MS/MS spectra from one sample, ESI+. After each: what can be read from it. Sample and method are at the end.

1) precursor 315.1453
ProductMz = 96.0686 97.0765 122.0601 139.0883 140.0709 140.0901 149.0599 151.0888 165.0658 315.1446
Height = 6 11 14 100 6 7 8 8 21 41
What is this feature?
Fragments with one fitting formula: 139.0883 C7H11N2O+, 97.0765 C5H9N2+. tR 2.4 min.

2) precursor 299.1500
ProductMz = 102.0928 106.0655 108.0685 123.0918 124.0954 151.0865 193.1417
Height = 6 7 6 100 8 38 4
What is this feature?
Formula candidates: C16H19N4O2+, score 0.54. If right, neutral C16H18N4O2, [M+H]+. Assuming C16H19N4O2+: main product ions: 151.0865 C8H11N2O+, 123.0918 C7H11N2+, 106.0655 C7H8N+, 102.0928 C5H12NO+. tR 2.4 min.

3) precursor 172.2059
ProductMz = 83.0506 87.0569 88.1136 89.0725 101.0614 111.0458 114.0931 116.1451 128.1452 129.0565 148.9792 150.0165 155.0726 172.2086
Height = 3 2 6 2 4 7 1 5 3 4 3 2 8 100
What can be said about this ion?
Fragments with one fitting formula: 128.1452 C8H18N+, 116.1451 C7H18N+, 88.1136 C5H14N+. tR 2.3 min.

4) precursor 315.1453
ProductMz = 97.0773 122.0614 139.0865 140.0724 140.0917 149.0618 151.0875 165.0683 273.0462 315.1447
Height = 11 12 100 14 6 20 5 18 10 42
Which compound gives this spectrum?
Fragments with one fitting formula: 140.0724 C7H10NO2+, 122.0614 C7H8NO+, 97.0773 C5H9N2+. tR 2.5 min.

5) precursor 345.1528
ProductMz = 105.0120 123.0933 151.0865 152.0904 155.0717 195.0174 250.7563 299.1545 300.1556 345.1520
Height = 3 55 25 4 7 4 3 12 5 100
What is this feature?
Best ion formula, uncertain: C14H26NaO8+. This scan alone may not settle the call. tR 2.5 min.

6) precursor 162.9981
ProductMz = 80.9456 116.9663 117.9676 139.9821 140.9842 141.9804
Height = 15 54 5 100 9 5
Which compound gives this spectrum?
Likely inorganic or metal-containing ion. tR 2.3 min.

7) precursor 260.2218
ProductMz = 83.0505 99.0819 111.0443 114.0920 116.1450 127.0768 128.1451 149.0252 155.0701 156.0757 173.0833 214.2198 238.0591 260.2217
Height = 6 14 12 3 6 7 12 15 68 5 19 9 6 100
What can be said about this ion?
Fragments with one fitting formula: 128.1451 C8H18N+, 116.1450 C7H18N+, 99.0819 C6H11O+. tR 2.4 min.

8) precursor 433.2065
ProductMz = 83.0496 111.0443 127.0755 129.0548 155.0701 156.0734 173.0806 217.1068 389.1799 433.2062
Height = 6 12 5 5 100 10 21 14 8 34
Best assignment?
[M+H]+ of C20H32O10; best candidate, uncertain: 1,4,7,14,17,20-hexaoxacyclohexacosane-8,13,21,26-tetrone, O=C1CCCCC(=O)OCCOCCOC(=O)CCCCC(=O)OCCOCCO1. Class: Carboxylic acids and derivatives. tR 2.5 min.
Candidates for C20H32O10 [M+H]+, with the chance of each: 1,4,7,14,17,20-hexaoxacyclohexacosane-8,13,21,26-tetrone, O=C1CCCCC(=O)OCCOCCOC(=O)CCCCC(=O)OCCOCCO1, p=0.67 | other, p=0.33
Annotated peaks: 433.2062 = C20H33O10+ (precursor) | 389.1799 = C18H29O9+ | 217.1068 = C10H17O5+ | 173.0806 = C8H13O4+ | 155.0701 = C8H11O3+ | 129.0548 = C6H9O3+ | 127.0755 = C7H11O2+ | 111.0443 = C6H7O2+ | 83.0496 = C5H7O+

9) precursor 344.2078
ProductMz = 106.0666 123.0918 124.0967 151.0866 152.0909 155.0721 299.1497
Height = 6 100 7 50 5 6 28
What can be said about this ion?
Precursor loses C2H7N to 299.1497. Fragments with one fitting formula: 106.0666 C7H8N+. tR 2.4 min.

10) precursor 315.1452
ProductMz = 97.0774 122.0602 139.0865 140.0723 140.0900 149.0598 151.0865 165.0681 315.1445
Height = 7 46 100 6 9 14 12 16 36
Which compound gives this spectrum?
Formula candidates: C16H19N4O3+, score 0.60. If right, neutral C16H18N4O3, [M+H]+. Assuming C16H19N4O3+: peaks explained: 151.0865 C8H11N2O+, 149.0598 C9H9O2+, 140.0723 C7H10NO2+, 139.0865 C7H11N2O+, 122.0602 C7H8NO+, 97.0774 C5H9N2+. tR 2.3 min.

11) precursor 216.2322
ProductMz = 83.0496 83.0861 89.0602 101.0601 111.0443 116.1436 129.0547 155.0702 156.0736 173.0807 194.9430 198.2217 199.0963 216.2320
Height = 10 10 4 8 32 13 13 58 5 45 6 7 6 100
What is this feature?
Precursor loses H2O to 198.2217. Fragments with one fitting formula: 116.1436 C7H18N+. tR 2.4 min.

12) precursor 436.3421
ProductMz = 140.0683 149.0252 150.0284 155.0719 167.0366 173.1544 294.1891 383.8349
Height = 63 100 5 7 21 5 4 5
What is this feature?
Best ion formula, uncertain: C26H46NO4+. Class: Benzene and substituted derivatives. tR 2.3 min.
Annotated peaks: 173.1544 = C10H21O2+ | 155.0719 = C8H11O3+ | 149.0252 = C8H5O3+

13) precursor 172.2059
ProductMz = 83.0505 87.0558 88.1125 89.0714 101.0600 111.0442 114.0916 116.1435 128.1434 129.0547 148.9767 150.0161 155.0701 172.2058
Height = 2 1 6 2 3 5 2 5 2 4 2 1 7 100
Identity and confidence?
Best ion formula, uncertain: C11H26N+. This scan alone may not settle the call. tR 2.4 min.

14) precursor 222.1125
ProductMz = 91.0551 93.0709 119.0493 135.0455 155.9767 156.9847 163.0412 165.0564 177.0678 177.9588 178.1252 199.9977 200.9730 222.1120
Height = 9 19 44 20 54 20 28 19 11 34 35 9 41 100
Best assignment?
Ion formula C12H16NO3+; adduct and structure open. tR 2.3 min.

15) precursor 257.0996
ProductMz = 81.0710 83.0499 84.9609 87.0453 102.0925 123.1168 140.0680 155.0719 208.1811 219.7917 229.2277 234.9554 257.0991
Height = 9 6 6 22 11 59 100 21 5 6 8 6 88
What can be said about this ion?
Ion formula C10H18NaO6+; adduct and structure open. Another ion of the same compound would help confirm this. tR 2.4 min.

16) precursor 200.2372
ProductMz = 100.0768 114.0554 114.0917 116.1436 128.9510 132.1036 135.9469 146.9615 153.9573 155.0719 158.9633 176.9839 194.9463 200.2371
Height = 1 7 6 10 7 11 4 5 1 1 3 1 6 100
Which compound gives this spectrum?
Ion formula C13H30N+; adduct and structure open. This scan alone may not settle the call. tR 2.3 min.

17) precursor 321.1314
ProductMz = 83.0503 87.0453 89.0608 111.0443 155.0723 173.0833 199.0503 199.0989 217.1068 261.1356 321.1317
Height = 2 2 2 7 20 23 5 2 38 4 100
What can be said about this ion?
No annotation. tR 2.5 min.

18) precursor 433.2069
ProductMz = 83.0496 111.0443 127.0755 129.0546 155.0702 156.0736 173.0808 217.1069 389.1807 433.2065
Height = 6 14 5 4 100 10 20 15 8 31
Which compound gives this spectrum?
[M+H]+ of C20H32O10; best candidate, uncertain: 1,4,7,14,17,20-hexaoxacyclohexacosane-8,13,21,26-tetrone, O=C1CCCCC(=O)OCCOCCOC(=O)CCCCC(=O)OCCOCCO1. Class: Carboxylic acids and derivatives. tR 2.4 min.
Candidates for C20H32O10 [M+H]+, with the chance of each: 1,4,7,14,17,20-hexaoxacyclohexacosane-8,13,21,26-tetrone, O=C1CCCCC(=O)OCCOCCOC(=O)CCCCC(=O)OCCOCCO1, p=0.67 | other, p=0.33
Annotated peaks: 433.2065 = C20H33O10+ (precursor) | 389.1807 = C18H29O9+ | 217.1069 = C10H17O5+ | 173.0808 = C8H13O4+ | 155.0702 = C8H11O3+ | 129.0546 = C6H9O3+ | 127.0755 = C7H11O2+ | 111.0443 = C6H7O2+ | 83.0496 = C5H7O+

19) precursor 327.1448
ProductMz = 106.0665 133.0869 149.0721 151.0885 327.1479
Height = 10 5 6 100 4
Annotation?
Formula candidates: C15H24N2O4P+, score 0.09. Fragments with one fitting formula: 106.0665 C7H8N+. tR 2.5 min.

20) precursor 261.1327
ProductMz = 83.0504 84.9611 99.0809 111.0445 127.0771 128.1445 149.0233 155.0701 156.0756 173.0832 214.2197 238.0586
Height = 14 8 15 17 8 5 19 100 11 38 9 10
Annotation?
Reads as magnesium adduct ion (MgC12H19N3O2+). tR 2.3 min.

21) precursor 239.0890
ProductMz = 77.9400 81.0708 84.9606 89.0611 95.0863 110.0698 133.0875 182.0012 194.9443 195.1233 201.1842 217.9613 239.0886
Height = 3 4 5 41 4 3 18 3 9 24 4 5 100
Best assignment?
[M+Na]+ of C10H16O5; best candidate, uncertain: Lactone G (AA-DEG), O=C1CCCCC(=O)OCCOCCO1. Another ion of the same compound would help confirm this. tR 2.3 min.
Annotated peaks: 239.0886 = C10H16NaO5+ (precursor) | 133.0875 = C6H13O3+ | 95.0863 = C7H11+ | 89.0611 = C4H9O2+ | 81.0708 = C6H9+

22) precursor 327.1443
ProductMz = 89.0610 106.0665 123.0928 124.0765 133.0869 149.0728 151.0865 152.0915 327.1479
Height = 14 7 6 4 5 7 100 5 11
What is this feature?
Formula candidates: C17H19N4O3+, score 0.35. Fragments with one fitting formula: 123.0928 C7H11N2+, 106.0665 C7H8N+, 89.0610 C4H9O2+. tR 2.3 min.

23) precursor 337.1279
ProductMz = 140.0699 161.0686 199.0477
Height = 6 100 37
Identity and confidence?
Best ion formula, uncertain: C16H18N4NaO3+. tR 2.4 min.
Annotated peaks: 199.0477 = C9H8N2NaO2+

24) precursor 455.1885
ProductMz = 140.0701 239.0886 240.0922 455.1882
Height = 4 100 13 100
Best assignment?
Best ion formula, uncertain: C20H32NaO10+. Another ion of the same compound would help confirm this. tR 2.4 min.

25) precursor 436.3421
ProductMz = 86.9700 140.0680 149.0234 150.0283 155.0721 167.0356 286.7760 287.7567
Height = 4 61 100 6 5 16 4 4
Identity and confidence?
Best ion formula, uncertain: C26H46NO4+. Class: Benzene and substituted derivatives. tR 2.4 min.
Annotated peaks: 167.0356 = C8H7O4+ | 155.0721 = C8H11O3+ | 149.0234 = C8H5O3+

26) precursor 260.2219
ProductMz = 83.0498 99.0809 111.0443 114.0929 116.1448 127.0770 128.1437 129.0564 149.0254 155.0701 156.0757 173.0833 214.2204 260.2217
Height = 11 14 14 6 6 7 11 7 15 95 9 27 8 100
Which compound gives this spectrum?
Fragments with one fitting formula: 128.1437 C8H18N+, 116.1448 C7H18N+, 114.0929 C6H12NO+. tR 2.3 min.

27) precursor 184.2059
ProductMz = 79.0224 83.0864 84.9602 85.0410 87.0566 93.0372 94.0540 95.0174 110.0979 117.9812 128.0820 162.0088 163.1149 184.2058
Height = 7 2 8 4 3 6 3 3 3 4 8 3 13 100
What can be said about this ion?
Fragments with one fitting formula: 83.0864 C6H11+. tR 2.3 min.

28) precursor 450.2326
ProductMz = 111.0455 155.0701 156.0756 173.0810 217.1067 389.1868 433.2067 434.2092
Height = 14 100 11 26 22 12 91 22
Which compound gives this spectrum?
Likely 1,4,7,14,17,20-hexaoxacyclohexacosane-8,13,21,26-tetrone, O=C1CCCCC(=O)OCCOCCOC(=O)CCCCC(=O)OCCOCCO1 (C20H32O10, [M+NH4]+). Class: Carboxylic acids and derivatives. tR 2.3 min.
Candidates for C20H32O10 [M+NH4]+, with the chance of each: 1,4,7,14,17,20-hexaoxacyclohexacosane-8,13,21,26-tetrone, O=C1CCCCC(=O)OCCOCCOC(=O)CCCCC(=O)OCCOCCO1, p=0.74 | other, p=0.26
Annotated peaks: 433.2067 = C20H33O10+ | 217.1067 = C10H17O5+ | 173.0810 = C8H13O4+ | 155.0701 = C8H11O3+ | 111.0455 = C6H7O2+

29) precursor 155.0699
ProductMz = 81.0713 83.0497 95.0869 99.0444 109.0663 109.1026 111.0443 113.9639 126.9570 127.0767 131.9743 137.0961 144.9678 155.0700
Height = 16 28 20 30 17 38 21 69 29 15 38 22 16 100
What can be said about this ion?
Ion formula C8H11O3+; adduct and structure open. This scan alone may not settle the call. tR 2.6 min.

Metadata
Source: Homo sapiens
Instrument: Q Exactive
Preparation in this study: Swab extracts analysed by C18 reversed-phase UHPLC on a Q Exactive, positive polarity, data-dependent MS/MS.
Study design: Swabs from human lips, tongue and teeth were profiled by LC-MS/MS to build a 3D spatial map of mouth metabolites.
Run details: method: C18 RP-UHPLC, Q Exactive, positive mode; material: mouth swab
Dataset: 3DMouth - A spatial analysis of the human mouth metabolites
